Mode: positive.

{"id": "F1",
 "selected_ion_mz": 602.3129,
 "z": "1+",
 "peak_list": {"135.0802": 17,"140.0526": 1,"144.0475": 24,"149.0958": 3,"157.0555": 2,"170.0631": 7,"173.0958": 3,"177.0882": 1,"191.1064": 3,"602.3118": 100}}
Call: By mass alone: 149.0958 C10H13O+, 135.0802 C9H11O+. Retention time: 5.2 min.

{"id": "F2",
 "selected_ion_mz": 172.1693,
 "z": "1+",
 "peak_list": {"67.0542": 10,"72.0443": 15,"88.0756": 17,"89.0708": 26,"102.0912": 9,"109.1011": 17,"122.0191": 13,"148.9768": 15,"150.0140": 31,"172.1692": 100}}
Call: C10H22NO+; most likely C10H21NO as [M+H]+. No structure assigned. Retention time: 5.3 min.

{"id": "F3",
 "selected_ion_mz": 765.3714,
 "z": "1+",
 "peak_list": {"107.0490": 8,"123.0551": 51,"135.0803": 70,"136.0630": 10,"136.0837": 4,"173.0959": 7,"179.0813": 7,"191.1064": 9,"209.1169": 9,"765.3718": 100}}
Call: By mass alone: 135.0803 C9H11O+, 123.0551 C6H7N2O+, 107.0490 C7H7O+. Retention time: 5.3 min.

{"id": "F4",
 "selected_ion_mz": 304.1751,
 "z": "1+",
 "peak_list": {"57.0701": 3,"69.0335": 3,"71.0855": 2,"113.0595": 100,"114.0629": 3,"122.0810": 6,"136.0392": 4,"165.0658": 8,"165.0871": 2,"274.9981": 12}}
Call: Tentatively C=C(C)C(=O)OCCOCCOCCOC(=O)C(=C)C or a related isomer (C14H22O6, [M+NH4]+). Estimated probability 0.52. Retention time: 5.5 min.
Annotated peaks: m/z 113.0595 C6H9O2+
Chance of each structure for C14H22O6 [M+NH4]+: 0.44 C=C(C)C(=O)OCCOCCOCCOC(=O)C(=C)C; 0.56 other

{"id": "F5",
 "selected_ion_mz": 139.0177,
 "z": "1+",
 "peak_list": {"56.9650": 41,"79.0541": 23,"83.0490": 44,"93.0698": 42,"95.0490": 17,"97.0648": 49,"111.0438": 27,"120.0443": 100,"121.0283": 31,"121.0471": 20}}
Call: Reads as calcium adduct ion (CaC4H7N2O+). This scan alone may not settle the call. Estimated probability 0.77. Retention time: 5.2 min.

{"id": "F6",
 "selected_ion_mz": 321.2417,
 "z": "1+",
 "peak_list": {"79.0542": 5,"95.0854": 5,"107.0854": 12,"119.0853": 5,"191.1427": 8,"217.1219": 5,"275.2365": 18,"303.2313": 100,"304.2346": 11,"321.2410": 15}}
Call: Tentatively 12,15-Epoxy-13,14-dimethyloctadeca-12,14,16-trienoic acid, CC=Cc1oc(CCCCCCCCCCC(=O)O)c(C)c1C or a related isomer (C20H32O3, [M+H]+). Estimated probability 0.55. Retention time: 5.5 min.
Annotated peaks: m/z 79.0542 C6H7+; m/z 95.0854 C7H11+; m/z 107.0854 C8H11+; m/z 119.0853 C9H11+; m/z 191.1427 C13H19O+; m/z 275.2365 C19H31O+ (CH2O2 lost); m/z 303.2313 C20H31O2+ (H2O lost); m/z 321.2410 precursor
Chance of each structure for C20H32O3 [M+H]+: 0.55 12,15-Epoxy-13,14-dimethyloctadeca-12,14,16-trienoic acid, CC=Cc1oc(CCCCCCCCCCC(=O)O)c(C)c1C; 0.06 6-Oxocativic acid, CC1=CC(=O)C2C(C)(C)CCCC2(C)C1CCC(C)CC(=O)O; 0.39 other

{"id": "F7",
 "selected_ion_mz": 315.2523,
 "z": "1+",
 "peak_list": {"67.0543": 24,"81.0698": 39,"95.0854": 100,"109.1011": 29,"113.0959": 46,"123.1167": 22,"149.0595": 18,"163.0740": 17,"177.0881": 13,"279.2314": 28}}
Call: C18H35O4+; most likely C18H34O4 as [M+H]+. No structure assigned. Estimated probability 0.87. Retention time: 5.3 min.
Annotated peaks: m/z 67.0543 C5H7+; m/z 81.0698 C6H9+; m/z 95.0854 C7H11+; m/z 109.1011 C8H13+; m/z 113.0959 C7H13O+; m/z 123.1167 C9H15+; m/z 279.2314 C18H31O2+ (2 H2O lost)

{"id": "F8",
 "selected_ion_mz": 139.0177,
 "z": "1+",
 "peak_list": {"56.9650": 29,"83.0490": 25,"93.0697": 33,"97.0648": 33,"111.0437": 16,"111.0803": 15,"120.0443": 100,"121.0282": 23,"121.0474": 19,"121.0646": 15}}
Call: Reads as calcium adduct ion (CaC4H7N2O+). This scan alone may not settle the call. Estimated probability 0.77. Retention time: 5.6 min.

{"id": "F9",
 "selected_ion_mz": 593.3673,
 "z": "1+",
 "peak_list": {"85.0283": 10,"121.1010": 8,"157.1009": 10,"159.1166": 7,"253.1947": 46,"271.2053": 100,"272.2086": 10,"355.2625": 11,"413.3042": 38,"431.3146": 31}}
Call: Tentatively CC1C2C(CC3C4CC=C5CC(O)CCC5(C)C4CCC32C)OC12CCC(C)(COC1OC(CO)C(O)C(O)C1O)O2 or a related isomer (C33H52O9, [M+H]+). Estimated probability 0.50. Retention time: 5.2 min.
Annotated peaks: m/z 85.0283 C4H5O2+; m/z 121.1010 C9H13+; m/z 157.1009 C12H13+; m/z 159.1166 C12H15+; m/z 253.1947 C19H25+; m/z 271.2053 C19H27O+; m/z 355.2625 C24H35O2+; m/z 413.3042 C27H41O3+; m/z 431.3146 C27H43O4+

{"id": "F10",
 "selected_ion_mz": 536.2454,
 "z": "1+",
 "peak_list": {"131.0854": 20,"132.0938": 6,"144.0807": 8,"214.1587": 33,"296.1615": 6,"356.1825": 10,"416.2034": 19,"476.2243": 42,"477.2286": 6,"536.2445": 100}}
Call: Formula candidates: C20H43NO13P+ (89% of fragment height). If C20H43NO13P+: fragments: 476.2243 C18H39NO11P+, 416.2034 C16H35NO9P+, 356.1825 C14H31NO7P+, 296.1615 C12H27NO5P+, 214.1587 C15H20N+, 144.0807 C10H10N+, 131.0854 C10H11+. Precursor loses C2H4O2 to 476.2243, C6H12O6 to 356.1825. Retention time: 5.6 min.

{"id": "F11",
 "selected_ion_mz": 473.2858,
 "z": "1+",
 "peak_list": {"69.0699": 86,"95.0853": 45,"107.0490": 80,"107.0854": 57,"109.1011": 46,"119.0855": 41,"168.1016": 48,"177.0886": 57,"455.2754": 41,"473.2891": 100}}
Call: Ion formula probably C26H42NaO6+. This scan alone may not settle the call. Estimated probability 0.70. Retention time: 5.3 min.
Annotated peaks: m/z 69.0699 C5H9+; m/z 95.0853 C7H11+; m/z 107.0490 C7H7O+; m/z 107.0854 C8H11+; m/z 109.1011 C8H13+; m/z 119.0855 C9H11+; m/z 177.0886 C9H14NaO2+; m/z 455.2754 C26H40NaO5+ (H2O lost); m/z 473.2891 precursor

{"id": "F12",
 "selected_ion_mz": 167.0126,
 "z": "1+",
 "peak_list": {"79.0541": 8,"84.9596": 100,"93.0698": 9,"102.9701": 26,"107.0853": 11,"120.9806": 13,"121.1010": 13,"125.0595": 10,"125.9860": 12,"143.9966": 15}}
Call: Reads as inorganic or metal-containing ion. Estimated probability 0.80. Retention time: 5.4 min.

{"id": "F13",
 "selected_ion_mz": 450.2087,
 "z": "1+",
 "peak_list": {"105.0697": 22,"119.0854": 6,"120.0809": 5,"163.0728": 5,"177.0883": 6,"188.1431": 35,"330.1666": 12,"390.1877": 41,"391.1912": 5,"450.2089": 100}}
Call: Formula candidates: C21H33NNaO8+ (89% of fragment height). Precursor loses C2H4O2 to 390.1877. By mass alone: 120.0809 C8H10N+, 119.0854 C9H11+, 105.0697 C8H9+. Retention time: 5.4 min.

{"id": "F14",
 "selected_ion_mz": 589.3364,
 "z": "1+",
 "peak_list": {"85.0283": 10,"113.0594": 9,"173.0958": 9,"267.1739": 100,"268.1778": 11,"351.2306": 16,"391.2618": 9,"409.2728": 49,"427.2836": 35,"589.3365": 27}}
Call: C33H49O9+; most likely C33H48O9 as [M+H]+. No structure assigned. Estimated probability 0.89. Retention time: 5.2 min.
Annotated peaks: m/z 85.0283 C4H5O2+; m/z 113.0594 C6H9O2+; m/z 173.0958 C12H13O+; m/z 267.1739 C19H23O+; m/z 351.2306 C24H31O2+; m/z 391.2618 C27H35O2+; m/z 409.2728 C27H37O3+; m/z 427.2836 C27H39O4+; m/z 589.3365 precursor

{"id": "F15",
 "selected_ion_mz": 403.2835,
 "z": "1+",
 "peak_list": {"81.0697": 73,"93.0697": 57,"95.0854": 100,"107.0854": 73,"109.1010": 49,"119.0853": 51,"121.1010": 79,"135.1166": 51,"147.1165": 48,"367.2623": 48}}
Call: [M+H]+ of C25H38O4; best candidate, uncertain: terpestacin, CC1=CCC2(C)C(=O)C(O)=C(C(C)CO)C2CC=C(C)C(O)CCC(C)=CCC1. Estimated probability 0.51. Retention time: 5.6 min.
Annotated peaks: m/z 81.0697 C6H9+; m/z 93.0697 C7H9+; m/z 95.0854 C7H11+; m/z 107.0854 C8H11+; m/z 109.1010 C8H13+; m/z 119.0853 C9H11+; m/z 121.1010 C9H13+; m/z 135.1166 C10H15+; m/z 147.1165 C11H15+; m/z 367.2623 C25H35O2+ (2 H2O lost)
Chance of each structure for C25H38O4 [M+H]+: 0.51 terpestacin, CC1=CCC2(C)C(=O)C(O)=C(C(C)CO)C2CC=C(C)C(O)CCC(C)=CCC1; 0.49 other

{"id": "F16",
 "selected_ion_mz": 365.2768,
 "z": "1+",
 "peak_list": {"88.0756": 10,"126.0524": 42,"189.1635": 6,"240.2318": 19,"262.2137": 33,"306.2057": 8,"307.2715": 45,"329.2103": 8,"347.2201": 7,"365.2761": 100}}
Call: [M+Na]+ of C19H38N2O3; probably Lauramidopropyl betaine, CCCCCCCCCCCC(=O)NCCC[N+](C)(C)CC(=O)[O-] or a near isomer. Estimated probability 0.81. Retention time: 5.2 min.
Annotated peaks: m/z 88.0756 C4H10NO+; m/z 126.0524 C4H9NNaO2+; m/z 189.1635 C14H21+; m/z 240.2318 C15H30NO+; m/z 262.2137 C15H29NNaO+; m/z 307.2715 C17H36N2NaO+ (C2H2O2 lost); m/z 365.2761 precursor
Chance of each structure for C19H38N2O3 [M+Na]+: 0.81 Lauramidopropyl betaine, CCCCCCCCCCCC(=O)NCCC[N+](C)(C)CC(=O)[O-]; 0.19 other

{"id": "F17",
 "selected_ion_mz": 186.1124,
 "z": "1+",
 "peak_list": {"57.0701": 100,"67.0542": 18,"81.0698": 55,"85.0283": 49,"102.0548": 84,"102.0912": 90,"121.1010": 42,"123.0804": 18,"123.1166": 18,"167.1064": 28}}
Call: C9H16NO3+; most likely C9H15NO3 as [M+H]+. No structure assigned. Estimated probability 0.82. Retention time: 5.2 min.
Annotated peaks: m/z 57.0701 C4H9+; m/z 67.0542 C5H7+; m/z 81.0698 C6H9+; m/z 85.0283 C4H5O2+; m/z 102.0548 C4H8NO2+ (C5H8O lost); m/z 102.0912 C5H12NO+ (C4H4O2 lost); m/z 123.0804 C8H11O+ (CH5NO2 lost)
Chance of each structure for C9H15NO3 [M+H]+: 0.07 CC(=O)CC(=O)NC(=O)CC(C)C (in silico); 0.06 2-methyl-N-(3-oxobutanoyl)butanamide, CCC(C)C(=O)NC(=O)CC(C)=O; 0.04 N-(3-oxobutanoyl)pentanamide, CCCCC(=O)NC(=O)CC(C)=O; 0.83 other

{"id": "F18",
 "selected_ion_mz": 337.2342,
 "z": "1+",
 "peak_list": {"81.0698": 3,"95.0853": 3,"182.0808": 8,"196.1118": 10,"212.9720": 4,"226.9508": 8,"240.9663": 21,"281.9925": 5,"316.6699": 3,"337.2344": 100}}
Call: Ion formula probably C18H34NaO4+. This scan alone may not settle the call. Retention time: 5.5 min.

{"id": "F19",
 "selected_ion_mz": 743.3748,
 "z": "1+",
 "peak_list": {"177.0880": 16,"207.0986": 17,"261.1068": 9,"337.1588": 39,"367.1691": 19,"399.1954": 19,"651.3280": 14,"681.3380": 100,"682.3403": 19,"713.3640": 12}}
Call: Ion formula probably C42H56NaO10+. This scan alone may not settle the call. Estimated probability 0.86. Retention time: 5.4 min.
Annotated peaks: m/z 177.0880 C9H14NaO2+; m/z 207.0986 C10H16NaO3+; m/z 337.1588 C25H21O+; m/z 367.1691 C26H23O2+; m/z 399.1954 C27H27O3+; m/z 651.3280 C39H48NaO7+ (C3H8O3 lost); m/z 681.3380 C40H50NaO8+ (C2H6O2 lost); m/z 713.3640 C41H54NaO9+ (CH2O lost)
Chance of each structure for C21H28O5 [2M+Na]+: 0.05 CC1CC(=O)C2=C(O1)OC1(C)CCC3(O)C(C)(C)C(=O)C=CC3(C)C1C2; 0.03 CC1CC(=O)C2=C(O1)OC1(C)CCC3C(C)(C)C=C(O)C(=O)C3(C)C1C2; 0.03 CC1CC(=O)C2=C(O1)OC1(C)CCC3C(C)(C)C4OC4C(=O)C3(C)C1C2; 0.89 other

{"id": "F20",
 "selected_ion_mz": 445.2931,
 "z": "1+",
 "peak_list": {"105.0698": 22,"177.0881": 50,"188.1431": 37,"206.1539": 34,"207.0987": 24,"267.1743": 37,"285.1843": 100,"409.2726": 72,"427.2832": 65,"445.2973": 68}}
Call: Precursor loses H2O to 427.2832, 2 H2O to 409.2726. By mass alone: 105.0698 C8H9+. Retention time: 5.5 min.

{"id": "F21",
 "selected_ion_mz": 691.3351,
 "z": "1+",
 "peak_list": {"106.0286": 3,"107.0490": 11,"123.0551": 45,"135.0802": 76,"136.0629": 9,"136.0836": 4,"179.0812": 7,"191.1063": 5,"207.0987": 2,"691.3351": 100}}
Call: By mass alone: 135.0802 C9H11O+, 123.0551 C6H7N2O+, 107.0490 C7H7O+. Retention time: 5.6 min.

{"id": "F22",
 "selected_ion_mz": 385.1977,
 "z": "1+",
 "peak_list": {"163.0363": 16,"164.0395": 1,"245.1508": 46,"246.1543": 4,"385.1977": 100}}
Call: C21H30NaO5+; most likely C21H30O5 as [M+Na]+. No structure assigned. Estimated probability 0.72. Retention time: 5.4 min.
Annotated peaks: m/z 163.0363 C7H8NaO3+; m/z 245.1508 C14H22NaO2+; m/z 385.1977 precursor
Chance of each structure for C21H30O5 [M+Na]+: 0.06 Talarolutin A, CC1CC(=O)C2=C(O1)OC1(C)CCC3C(C)(C)C(O)CC(=O)C3(C)C1C2; 0.04 CC1CC(=O)C2=C(O1)OC1(C)CCC3(O)C(C)(C)CCC(=O)C3(C)C1C2; 0.90 other

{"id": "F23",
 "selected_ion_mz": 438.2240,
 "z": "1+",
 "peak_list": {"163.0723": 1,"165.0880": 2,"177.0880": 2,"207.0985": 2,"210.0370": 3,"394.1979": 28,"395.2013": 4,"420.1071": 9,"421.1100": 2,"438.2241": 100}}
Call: C24H33NNaO5+; most likely C24H33NO5 as [M+Na]+. No structure assigned. Estimated probability 0.86. Retention time: 5.3 min.
Annotated peaks: m/z 163.0723 C8H12NaO2+; m/z 165.0880 C8H14NaO2+; m/z 177.0880 C9H14NaO2+; m/z 207.0985 C10H16NaO3+; m/z 210.0370 C7H9NNaO5+; m/z 394.1979 C22H29NNaO4+ (C2H4O lost); m/z 438.2241 precursor

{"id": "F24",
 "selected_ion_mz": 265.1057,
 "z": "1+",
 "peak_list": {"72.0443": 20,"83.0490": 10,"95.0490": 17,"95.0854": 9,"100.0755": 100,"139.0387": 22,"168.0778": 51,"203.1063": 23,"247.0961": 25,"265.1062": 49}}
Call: C14H17O5+; most likely C14H16O5 as [M+H]+. No structure assigned. This scan alone may not settle the call. Estimated probability 0.84. Retention time: 5.1 min.
Annotated peaks: m/z 83.0490 C5H7O+; m/z 95.0490 C6H7O+; m/z 95.0854 C7H11+; m/z 139.0387 C7H7O3+; m/z 168.0778 C9H12O3+•; m/z 203.1063 C13H15O2+ (CH2O3 lost); m/z 247.0961 C14H15O4+ (H2O lost); m/z 265.1062 precursor
Chance of each structure for C14H16O5 [M+H]+: 0.19 Infectopyrone, COc1cc(C(C)=CC(C)=CC(=O)O)oc(=O)c1C; 0.07 COc1cc(C(C)C2OC(=O)C=C2C)oc(=O)c1C; 0.74 other

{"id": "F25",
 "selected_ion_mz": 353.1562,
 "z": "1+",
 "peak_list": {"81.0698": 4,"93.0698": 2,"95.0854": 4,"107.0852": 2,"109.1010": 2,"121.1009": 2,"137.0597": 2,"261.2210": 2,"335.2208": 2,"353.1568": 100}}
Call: C16H26NaO7+; most likely C16H26O7 as [M+Na]+. No structure assigned. Estimated probability 0.72. Retention time: 5.1 min.
Annotated peaks: m/z 81.0698 C6H9+; m/z 93.0698 C7H9+; m/z 95.0854 C7H11+; m/z 107.0852 C8H11+; m/z 109.1010 C8H13+; m/z 121.1009 C9H13+; m/z 137.0597 C8H9O2+; m/z 353.1568 precursor

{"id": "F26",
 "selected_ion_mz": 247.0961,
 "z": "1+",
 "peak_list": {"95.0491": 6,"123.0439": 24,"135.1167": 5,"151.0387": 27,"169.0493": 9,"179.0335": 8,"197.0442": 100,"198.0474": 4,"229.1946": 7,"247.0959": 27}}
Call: C14H15O4+; most likely C14H14O4 as [M+H]+. No structure assigned. Some main peaks are unassigned, so the spectrum may be mixed. Retention time: 5.4 min.

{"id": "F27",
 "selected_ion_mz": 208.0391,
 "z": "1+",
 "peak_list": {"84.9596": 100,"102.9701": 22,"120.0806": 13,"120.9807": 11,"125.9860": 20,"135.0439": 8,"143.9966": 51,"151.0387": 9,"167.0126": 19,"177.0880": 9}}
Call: Reads as calcium adduct ion (CaC7H10N3O2+). Estimated probability 0.63. Retention time: 5.6 min.

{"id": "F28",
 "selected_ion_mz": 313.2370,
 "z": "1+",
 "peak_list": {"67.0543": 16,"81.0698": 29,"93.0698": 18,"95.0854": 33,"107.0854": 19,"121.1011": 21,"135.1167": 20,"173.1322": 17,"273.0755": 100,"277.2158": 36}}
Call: Composition C18H33O4+; not identified further. Estimated probability 1.00. Retention time: 5.5 min.
Annotated peaks: m/z 67.0543 C5H7+; m/z 81.0698 C6H9+; m/z 93.0698 C7H9+; m/z 95.0854 C7H11+; m/z 107.0854 C8H11+; m/z 121.1011 C9H13+; m/z 135.1167 C10H15+; m/z 277.2158 C18H29O2+ (2 H2O lost)

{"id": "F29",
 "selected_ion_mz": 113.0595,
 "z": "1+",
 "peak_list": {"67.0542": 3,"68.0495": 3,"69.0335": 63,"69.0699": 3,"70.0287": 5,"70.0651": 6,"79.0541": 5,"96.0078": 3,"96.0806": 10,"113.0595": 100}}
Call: [M+H-H2O]+ of C6H10O3; best candidate, uncertain: (Hydroxyethyl)methacrylate, C=C(C)C(=O)OCCO. Estimated probability 0.67. Retention time: 5.3 min.
Annotated peaks: m/z 67.0542 C5H7+ (CH2O2 lost); m/z 69.0335 C4H5O+ (C2H4O lost); m/z 69.0699 C5H9+ (CO2 lost); m/z 113.0595 precursor
Chance of each structure for C6H10O3 [M+H-H2O]+: 0.67 (Hydroxyethyl)methacrylate, C=C(C)C(=O)OCCO; 0.33 other

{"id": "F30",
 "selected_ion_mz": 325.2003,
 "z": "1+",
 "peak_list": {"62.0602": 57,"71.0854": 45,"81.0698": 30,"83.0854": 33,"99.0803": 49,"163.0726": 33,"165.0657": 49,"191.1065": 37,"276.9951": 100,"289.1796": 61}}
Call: Precursor loses 2 H2O to 289.1796. By mass alone: 99.0803 C6H11O+, 83.0854 C6H11+, 81.0698 C6H9+, 71.0854 C5H11+, 62.0602 C2H8NO+. Retention time: 5.2 min.

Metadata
MS platform: Q Exactive
Preparation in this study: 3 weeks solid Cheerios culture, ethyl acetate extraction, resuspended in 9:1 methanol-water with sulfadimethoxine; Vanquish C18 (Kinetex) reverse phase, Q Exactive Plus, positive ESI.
Sample metadata: material: fungal culture extract; extract: ethyl acetate; method: C18 reverse phase, positive ESI, Q Exactive; time: 3 weeks; run type: medium control
Project: Chemical and Genetic Fungal Diversity
